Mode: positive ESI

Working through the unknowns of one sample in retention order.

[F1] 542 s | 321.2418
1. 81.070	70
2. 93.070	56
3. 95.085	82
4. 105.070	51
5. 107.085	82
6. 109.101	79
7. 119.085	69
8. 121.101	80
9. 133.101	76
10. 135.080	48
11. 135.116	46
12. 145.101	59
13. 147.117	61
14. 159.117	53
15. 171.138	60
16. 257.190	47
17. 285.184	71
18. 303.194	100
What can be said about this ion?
Likely formula C20H32O3 ([M+H]+, ion C20H33O3+). Estimated probability 0.96.
Peaks:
257.190: C18H25O+
171.138: C10H19O2+
159.117: C12H15+
147.117: C11H15+
135.116: C10H15+
135.080: C9H11O+
119.085: C9H11+
109.101: C8H13+
107.085: C8H11+
105.070: C8H9+
95.085: C7H11+
93.070: C7H9+
81.070: C6H9+

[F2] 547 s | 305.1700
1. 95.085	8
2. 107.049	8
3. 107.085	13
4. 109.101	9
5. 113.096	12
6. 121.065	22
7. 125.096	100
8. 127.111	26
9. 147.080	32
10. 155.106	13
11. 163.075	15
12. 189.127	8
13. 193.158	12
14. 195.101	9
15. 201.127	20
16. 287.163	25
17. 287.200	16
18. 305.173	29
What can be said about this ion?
By mass alone: 155.106 C9H15O2+, 127.111 C8H15O+, 125.096 C8H13O+, 113.096 C7H13O+, 109.101 C8H13+, 107.085 C8H11+, 107.049 C7H7O+, 95.085 C7H11+.

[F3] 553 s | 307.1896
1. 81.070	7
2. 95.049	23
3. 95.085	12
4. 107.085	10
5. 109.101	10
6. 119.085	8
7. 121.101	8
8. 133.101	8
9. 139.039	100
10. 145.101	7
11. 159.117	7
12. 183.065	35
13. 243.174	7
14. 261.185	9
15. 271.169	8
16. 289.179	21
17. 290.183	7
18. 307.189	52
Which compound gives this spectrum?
Composition C18H27O4+; not identified further. This scan alone may not settle the call. Estimated probability 0.93.
Peaks:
307.189: C18H27O4+ precursor
289.179: C18H25O3+
271.169: C18H23O2+
261.185: C17H25O2+
243.174: C17H23O+
183.065: C9H11O4+
159.117: C12H15+
139.039: C7H7O3+
119.085: C9H11+
109.101: C8H13+
107.085: C8H11+
95.085: C7H11+
95.049: C6H7O+
81.070: C6H9+

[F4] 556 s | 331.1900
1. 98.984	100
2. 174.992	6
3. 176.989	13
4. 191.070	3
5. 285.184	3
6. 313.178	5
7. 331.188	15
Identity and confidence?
Composition C20H27O4+; not identified further. This scan alone may not settle the call. Some main peaks are unassigned, so the spectrum may be mixed.

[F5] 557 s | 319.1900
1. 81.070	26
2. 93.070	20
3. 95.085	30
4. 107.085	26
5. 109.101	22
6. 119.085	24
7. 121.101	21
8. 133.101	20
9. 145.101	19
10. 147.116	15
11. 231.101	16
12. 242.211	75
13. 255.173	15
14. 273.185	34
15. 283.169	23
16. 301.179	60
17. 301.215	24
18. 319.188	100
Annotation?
Composition C19H27O4+; not identified further. Estimated probability 0.99.
Peaks:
319.188: C19H27O4+ precursor
301.179: C19H25O3+
283.169: C19H23O2+
273.185: C18H25O2+
255.173: C18H23O+
231.101: C14H15O3+
147.116: C11H15+
119.085: C9H11+
109.101: C8H13+
107.085: C8H11+
95.085: C7H11+
93.070: C7H9+
81.070: C6H9+

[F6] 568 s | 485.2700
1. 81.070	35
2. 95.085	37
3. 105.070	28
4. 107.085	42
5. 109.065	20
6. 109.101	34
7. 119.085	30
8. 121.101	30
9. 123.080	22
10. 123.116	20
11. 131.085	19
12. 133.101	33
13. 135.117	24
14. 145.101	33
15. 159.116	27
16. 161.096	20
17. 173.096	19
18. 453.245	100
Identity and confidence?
Likely formula C23H42O9 ([M+Na]+, ion C23H42NaO9+). This ion alone may not settle the call. Estimated probability 0.79.
Peaks:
453.245: C22H38NaO8+
173.096: C12H13O+
161.096: C11H13O+
159.116: C12H15+
135.117: C10H15+
131.085: C10H11+
123.116: C9H15+
123.080: C8H11O+
119.085: C9H11+
109.101: C8H13+
109.065: C7H9O+
107.085: C8H11+
105.070: C8H9+
95.085: C7H11+
81.070: C6H9+

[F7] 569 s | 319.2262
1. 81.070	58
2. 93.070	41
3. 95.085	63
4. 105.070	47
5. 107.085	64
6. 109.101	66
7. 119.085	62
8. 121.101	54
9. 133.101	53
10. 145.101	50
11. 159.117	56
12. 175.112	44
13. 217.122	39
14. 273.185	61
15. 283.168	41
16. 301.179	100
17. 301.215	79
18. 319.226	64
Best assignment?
Composition C20H31O3+; not identified further. Estimated probability 1.00.
Peaks:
319.226: C20H31O3+ precursor
301.215: C20H29O2+
273.185: C18H25O2+
217.122: C14H17O2+
175.112: C12H15O+
159.117: C12H15+
119.085: C9H11+
109.101: C8H13+
107.085: C8H11+
105.070: C8H9+
95.085: C7H11+
93.070: C7H9+
81.070: C6H9+

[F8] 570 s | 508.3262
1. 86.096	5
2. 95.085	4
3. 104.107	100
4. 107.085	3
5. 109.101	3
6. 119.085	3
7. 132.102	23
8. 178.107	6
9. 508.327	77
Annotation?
Tentatively CCC=CCC=CCC=CCC=CCC=CCC(=O)OCC(O)COC(OCC[N+](C)(C)C)C(=O)[O-] or a related isomer (C28H45NO7, [M+H]+). Estimated probability 0.68.
Structure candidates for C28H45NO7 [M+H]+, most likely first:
CCC=CCC=CCC=CCC=CCC=CCC(=O)OCC(O)COC(OCC[N+](C)(C)C)C(=O)[O-] (0.68)
something else (0.32)
Peaks:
508.327: C28H46NO7+ precursor
178.107: C7H16NO4+
132.102: C6H14NO2+
104.107: C5H14NO+
86.096: C5H12N+
